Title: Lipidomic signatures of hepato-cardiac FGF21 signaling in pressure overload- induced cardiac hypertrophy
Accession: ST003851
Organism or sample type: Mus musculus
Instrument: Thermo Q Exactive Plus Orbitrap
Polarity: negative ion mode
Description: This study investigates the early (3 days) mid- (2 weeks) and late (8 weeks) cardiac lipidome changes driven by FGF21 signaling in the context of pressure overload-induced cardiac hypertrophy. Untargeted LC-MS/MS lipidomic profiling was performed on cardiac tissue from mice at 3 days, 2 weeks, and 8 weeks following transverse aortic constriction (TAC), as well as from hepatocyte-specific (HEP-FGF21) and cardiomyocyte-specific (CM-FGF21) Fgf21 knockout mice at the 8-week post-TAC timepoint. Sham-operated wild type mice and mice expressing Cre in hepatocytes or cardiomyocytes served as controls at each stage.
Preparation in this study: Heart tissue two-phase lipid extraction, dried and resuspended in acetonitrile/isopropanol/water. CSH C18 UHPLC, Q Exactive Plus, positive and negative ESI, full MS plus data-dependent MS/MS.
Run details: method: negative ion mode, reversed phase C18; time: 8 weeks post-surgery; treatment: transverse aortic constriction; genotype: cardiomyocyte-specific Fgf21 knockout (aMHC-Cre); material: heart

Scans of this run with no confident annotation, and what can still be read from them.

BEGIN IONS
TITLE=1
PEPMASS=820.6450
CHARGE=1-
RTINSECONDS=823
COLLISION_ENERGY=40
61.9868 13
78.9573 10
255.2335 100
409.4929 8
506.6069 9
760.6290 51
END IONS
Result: Ion formula C45H91NO9P-; adduct and structure open. Class: Glycerophospholipids. This scan alone may not settle the call.
Peaks: 255.2335 C16H31O2-

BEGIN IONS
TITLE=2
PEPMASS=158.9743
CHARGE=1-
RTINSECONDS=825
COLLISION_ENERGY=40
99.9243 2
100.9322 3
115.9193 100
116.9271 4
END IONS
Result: Likely inorganic or metal-containing ion.

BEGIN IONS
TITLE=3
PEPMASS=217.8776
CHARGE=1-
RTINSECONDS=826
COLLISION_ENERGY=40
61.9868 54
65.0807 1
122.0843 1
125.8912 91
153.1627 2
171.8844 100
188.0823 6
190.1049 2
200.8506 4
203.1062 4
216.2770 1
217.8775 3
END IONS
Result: Likely inorganic or metal-containing ion.

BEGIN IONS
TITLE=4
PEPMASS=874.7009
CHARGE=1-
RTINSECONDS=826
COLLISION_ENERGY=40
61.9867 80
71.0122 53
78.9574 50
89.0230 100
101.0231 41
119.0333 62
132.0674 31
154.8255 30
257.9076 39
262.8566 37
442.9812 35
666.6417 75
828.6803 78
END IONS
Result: Tentative composition C49H96NO11-. This scan alone may not settle the call. Some main peaks are unassigned, so the spectrum may be mixed.

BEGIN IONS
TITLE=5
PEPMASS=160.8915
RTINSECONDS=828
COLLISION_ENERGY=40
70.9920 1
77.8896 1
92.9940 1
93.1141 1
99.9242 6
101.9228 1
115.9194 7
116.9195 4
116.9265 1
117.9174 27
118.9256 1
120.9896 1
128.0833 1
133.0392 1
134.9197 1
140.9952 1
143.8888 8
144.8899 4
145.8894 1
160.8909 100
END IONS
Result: Likely inorganic or metal-containing ion.

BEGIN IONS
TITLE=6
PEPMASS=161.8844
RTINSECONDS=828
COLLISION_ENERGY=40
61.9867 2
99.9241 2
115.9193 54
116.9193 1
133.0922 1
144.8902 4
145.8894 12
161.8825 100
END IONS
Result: Likely inorganic or metal-containing ion. The spectrum may be mixed.

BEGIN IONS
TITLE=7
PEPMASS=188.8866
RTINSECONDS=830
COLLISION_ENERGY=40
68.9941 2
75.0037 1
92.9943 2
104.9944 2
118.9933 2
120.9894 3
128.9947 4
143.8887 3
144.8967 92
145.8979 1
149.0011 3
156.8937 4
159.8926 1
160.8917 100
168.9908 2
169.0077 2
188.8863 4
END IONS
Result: Likely inorganic or metal-containing ion.

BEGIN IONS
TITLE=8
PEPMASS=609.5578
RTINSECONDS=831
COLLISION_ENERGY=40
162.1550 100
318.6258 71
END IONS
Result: Tentative composition C37H73N2O4-. This scan alone may not settle the call. Some main peaks are unassigned, so the spectrum may be mixed.
